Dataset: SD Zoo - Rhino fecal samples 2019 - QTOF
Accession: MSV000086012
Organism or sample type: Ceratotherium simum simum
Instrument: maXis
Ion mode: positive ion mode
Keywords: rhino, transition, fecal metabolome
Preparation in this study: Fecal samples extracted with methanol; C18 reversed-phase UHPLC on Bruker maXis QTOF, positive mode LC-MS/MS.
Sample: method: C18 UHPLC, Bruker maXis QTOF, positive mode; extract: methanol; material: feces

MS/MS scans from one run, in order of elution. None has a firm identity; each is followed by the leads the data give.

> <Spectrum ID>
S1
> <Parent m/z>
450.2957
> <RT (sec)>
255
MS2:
95.0591  3
107.0850  3 C8H11+
110.0710  43 C5H8N3+
112.0888  5
118.0871  3
131.0870  3
135.0842  2
136.0622  10 C7H8N2O+•
137.1006  4
139.1131  2
140.0713  3 C7H10NO2+
156.0763  29 C6H10N3O2+
160.0978  2
212.1619  2
229.0751  3 C16H9N2+
316.1465  2
386.2797  3 C23H36N3O2+
404.2867  33
405.2966  8 C23H39N3O3+•
406.3048  6 C23H40N3O3+
429.3042  3
430.2742  2
431.2508  3
432.2898  3
447.2532  2
447.2995  3
448.2628  4
450.2943  100 C24H40N3O5+ (precursor)
Result: Likely formula C24H39N3O5 ([M+H]+, ion C24H40N3O5+). A better scan would help confirm this.

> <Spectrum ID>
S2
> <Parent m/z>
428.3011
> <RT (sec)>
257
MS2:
98.0963  13 C6H12N+
100.0765  5
101.0601  8 C5H9O2+
118.0859  32 C5H12NO2+
119.0886  5
126.0907  35 C7H12NO+
127.0925  4
133.1018  6 C10H13+
144.1015  100 C7H14NO2+
145.1032  9
186.1492  5 C10H20NO2+
195.1375  8 C12H19O2+
202.1434  5 C10H20NO3+
224.1645  8 C13H22NO2+
242.1739  22 C13H24NO3+
243.1792  4
338.2325  18 C19H32NO4+
356.2429  31 C19H34NO5+
357.2453  5
390.2572  4
408.2726  7
428.2999  17 C23H42NO6+ (precursor)
Result: Ion formula probably C23H42NO6+.

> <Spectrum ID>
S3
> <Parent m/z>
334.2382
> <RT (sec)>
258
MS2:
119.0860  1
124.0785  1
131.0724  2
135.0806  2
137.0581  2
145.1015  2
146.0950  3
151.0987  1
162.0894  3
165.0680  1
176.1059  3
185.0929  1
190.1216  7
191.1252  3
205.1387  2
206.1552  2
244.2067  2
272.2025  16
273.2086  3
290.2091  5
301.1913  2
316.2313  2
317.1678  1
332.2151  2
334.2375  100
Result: Composition C20H32NO3+; not identified further. A better scan would help confirm this.

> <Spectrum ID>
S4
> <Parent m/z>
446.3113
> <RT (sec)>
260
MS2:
101.0599  9 C5H9O2+
126.0921  5 C7H12NO+
136.0618  26
142.0868  28 C7H12NO2+
144.1015  5 C7H14NO2+
155.1028  6
160.0964  100 C7H14NO3+
260.1857  5 C13H26NO4+
291.1978  4
332.2044  12
446.3065  14 C23H44NO7+ (precursor)
Result: Ion formula probably C23H44NO7+. Another ion of the same compound would help confirm this.

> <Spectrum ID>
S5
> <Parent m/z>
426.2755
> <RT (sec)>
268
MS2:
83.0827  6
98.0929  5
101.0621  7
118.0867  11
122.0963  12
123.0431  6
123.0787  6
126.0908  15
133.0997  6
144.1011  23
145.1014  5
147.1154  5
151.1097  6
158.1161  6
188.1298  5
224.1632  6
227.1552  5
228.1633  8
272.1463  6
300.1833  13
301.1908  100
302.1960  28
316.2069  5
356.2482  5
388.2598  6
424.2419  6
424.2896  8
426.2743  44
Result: Tentative formulas, best first: C25H36N3O3+ (score 0.21, explains 62%). Low-mass fragments fit 122.0963 C8H12N+, 118.0867 C5H12NO2+.

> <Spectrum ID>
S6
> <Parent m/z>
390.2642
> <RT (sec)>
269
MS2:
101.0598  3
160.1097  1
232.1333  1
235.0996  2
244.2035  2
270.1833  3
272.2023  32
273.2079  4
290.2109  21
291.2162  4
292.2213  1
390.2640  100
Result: Composition C23H36NO4+; not identified further. A better scan would help confirm this.

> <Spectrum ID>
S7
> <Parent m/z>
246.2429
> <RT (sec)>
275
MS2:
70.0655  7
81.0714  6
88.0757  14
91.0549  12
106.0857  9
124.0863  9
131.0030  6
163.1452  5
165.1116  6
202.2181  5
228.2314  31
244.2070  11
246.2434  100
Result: Composition C14H32NO2+; not identified further. A better scan would help confirm this.

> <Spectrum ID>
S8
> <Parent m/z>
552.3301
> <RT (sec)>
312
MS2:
109.1004  9 C8H13+
137.0608  7
147.1182  6
193.1192  6
209.0774  9
281.1381  6 C15H21O5+
324.1430  6 C16H22NO6+
386.2689  9 C24H36NO3+
492.2755  6 C30H38NO5+
515.3060  6
516.3113  14 C33H42NO4+
534.3209  29 C33H44NO5+
535.3234  10
536.3296  7
549.3068  7
549.3584  7
550.3402  7
552.3317  100 C33H46NO6+ (precursor)
Result: Ion formula probably C33H46NO6+. A better scan would help confirm this.

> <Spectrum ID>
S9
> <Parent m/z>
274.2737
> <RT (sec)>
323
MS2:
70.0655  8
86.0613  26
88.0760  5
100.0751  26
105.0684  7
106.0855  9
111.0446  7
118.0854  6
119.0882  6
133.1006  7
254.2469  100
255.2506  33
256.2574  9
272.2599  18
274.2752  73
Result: Composition C16H36NO2+; not identified further.

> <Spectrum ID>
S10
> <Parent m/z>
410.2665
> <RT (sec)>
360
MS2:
95.0878  9
98.9819  7
109.1004  6 C8H13+
130.0517  10
147.1126  9
148.0591  8
155.0116  5
157.1056  6
197.0773  5
237.1080  5
238.2532  100 C16H32N+
239.2572  23
256.2659  25
257.2674  8
392.2634  7
410.2652  8 C19H41NO6P+ (precursor)
Result: Probably LPE O-14:1, C19H40NO6P, as [M+H]+. A better scan would help confirm this.

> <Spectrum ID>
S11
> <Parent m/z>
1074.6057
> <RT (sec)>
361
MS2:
233.1344  6
289.1798  6
342.1837  12
351.1841  5
374.2088  11
461.2545  7
489.2534  28
490.2595  9
491.2652  8
560.3190  11
588.3232  24
589.3309  10
611.3299  5
673.4127  5
701.4025  13
733.4340  8
784.4227  6
848.4129  6
848.4521  8
898.5243  7
933.5239  11
961.5200  30
962.5269  15
963.5420  9 C55H75N6O7S+
1010.6061  18
1011.6097  9
1046.6210  13
1074.6025  100 C56H84N9O10S+ (precursor)
Result: Tentatively Cyclolinopeptide C, CCC(C)C1NC(=O)C(CC[S+](C)[O-])NC(=O)C(C(C)CC)NC(=O)C(C(C)C)NC(=O)C(Cc2ccccc2)NC(=O)C(Cc2ccccc2)NC(=O)C2CCCN2C(=O)C2CCCN2C(=O)C(C(C)CC)NC1=O or a related isomer (C56H83N9O10S, [M+H]+).
Candidates for C56H83N9O10S [M+H]+, with the chance of each: CCC(C)C1N=C(O)C(CC(C)C)N=C(O)C(CC[S+](C)[O-])N=C(O)C(C(C)CC)N=C(O)C(C(C)C)N=C(O)C(Cc2ccccc2)N=C(O)C(Cc2ccccc2)N=C(O)C2CCCN2C(=O)C2CCCN2C1=O (0.14); Cyclolinopeptide C, CCC(C)C1NC(=O)C(CC[S+](C)[O-])NC(=O)C(C(C)CC)NC(=O)C(C(C)C)NC(=O)C(Cc2ccccc2)NC(=O)C(Cc2ccccc2)NC(=O)C2CCCN2C(=O)C2CCCN2C(=O)C(C(C)CC)NC1=O (0.13); none of these (0.73)

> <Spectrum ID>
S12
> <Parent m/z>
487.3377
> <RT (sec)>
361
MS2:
84.0425  12
95.0852  7 C7H11+
107.0854  14 C8H11+
109.1003  7 C8H13+
114.0548  11 C5H8NO2+
130.0489  87 C5H8NO3+
131.0545  11
135.1170  7 C10H15+
141.0673  13
142.0496  69 C6H8NO3+
149.1315  10 C11H17+
159.0782  7
159.1196  7
187.0692  32
188.0560  33 C7H10NO5+
201.1609  6
205.0819  100 C7H13N2O5+
207.0974  6 C7H15N2O5+
209.0792  7
265.2519  7 C18H33O+
299.2574  29 C18H35O3+
300.2633  13
312.2590  10
448.2647  6
484.3439  11
485.2958  6
485.3358  7
487.3314  18 C25H47N2O7+ (precursor)
Result: Likely formula C25H46N2O7 ([M+H]+, ion C25H47N2O7+). Class: Carboxylic acids and derivatives.
Candidates for C25H46N2O7 [M+H]+, with the chance of each: CCCCCCC(O)CCCCCCCCCCC(=O)NC(CCC(=O)NCC(=O)O)C(=O)O (in silico) (0.17); none of these (0.83)

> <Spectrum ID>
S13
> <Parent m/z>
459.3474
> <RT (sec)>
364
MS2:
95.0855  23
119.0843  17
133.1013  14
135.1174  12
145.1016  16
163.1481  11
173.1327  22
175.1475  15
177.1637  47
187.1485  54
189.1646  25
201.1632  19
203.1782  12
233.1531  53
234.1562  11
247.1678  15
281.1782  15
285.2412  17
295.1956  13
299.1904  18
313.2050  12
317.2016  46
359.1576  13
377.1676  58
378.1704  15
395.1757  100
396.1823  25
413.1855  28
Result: Composition C29H47O4+; not identified further. A better scan would help confirm this.

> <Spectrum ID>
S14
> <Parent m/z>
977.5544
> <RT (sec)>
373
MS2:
120.0824  8
211.1407  17
261.1291  11
358.2144  24
359.2123  13
360.1971  17
374.2055  9
408.2002  13
443.3007  9
471.2938  16
473.2899  16
507.2669  14
521.2824  16
618.3361  16
619.3315  16
620.3441  29
717.4282  12
731.4127  34
732.4197  13 C42H58N3O8+
803.4969  9
830.4817  27
831.4859  10
864.4697  8
878.4905  10
914.5557  10
932.5334  8 C50H74N7O8S+
949.5696  10
977.5510  100 C51H77N8O9S+ (precursor)
Result: Likely formula C51H76N8O9S ([M+H]+, ion C51H77N8O9S+). Class: Carboxylic acids and derivatives.
Candidates for C51H76N8O9S [M+H]+, with the chance of each: CCC(C)C1N=C(O)C(Cc2ccccc2)N=C(O)C(CC(C)C)N=C(O)C2CCCN2C(=O)C(Cc2ccccc2)N=C(O)C(C(C)C)N=C(O)C(CC(C)C)N=C(O)C(CC[S+](C)[O-])N=C1O (0.43); Cyclolinopeptide E, CCC(C)C1NC(=O)C(Cc2ccccc2)NC(=O)C(C(C)CC)NC(=O)C2CCCN2C(=O)C(Cc2ccccc2)NC(=O)C(C(C)C)NC(=O)C(C(C)CC)NC(=O)C(CC[S+](C)[O-])NC1=O (0.09); none of these (0.48)

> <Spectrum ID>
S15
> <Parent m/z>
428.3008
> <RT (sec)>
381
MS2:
79.0533  7 C6H7+
81.0711  16
83.0880  9
84.0448  50 C4H6NO+
95.0846  16 C7H11+
102.0549  32 C4H8NO2+
107.0833  17
109.0996  15
123.0810  8 C8H11O+
123.1165  14 C9H15+
130.0501  90 C5H8NO3+
131.0526  8
131.0807  13
133.1003  9 C10H13+
135.1157  10 C10H15+
141.1268  30 C9H17O+
148.0602  100 C5H10NO4+
161.1343  17
165.1273  7 C11H17O+
187.1520  9
201.1637  7 C15H21+
253.2549  11
269.1859  8
299.2563  7 C18H35O3+
313.1995  14 C17H29O5+
391.1827  14
409.1908  19
411.2914  9
Result: Likely formula C23H41NO6 ([M+H]+, ion C23H42NO6+). Class: Carboxylic acids and derivatives.
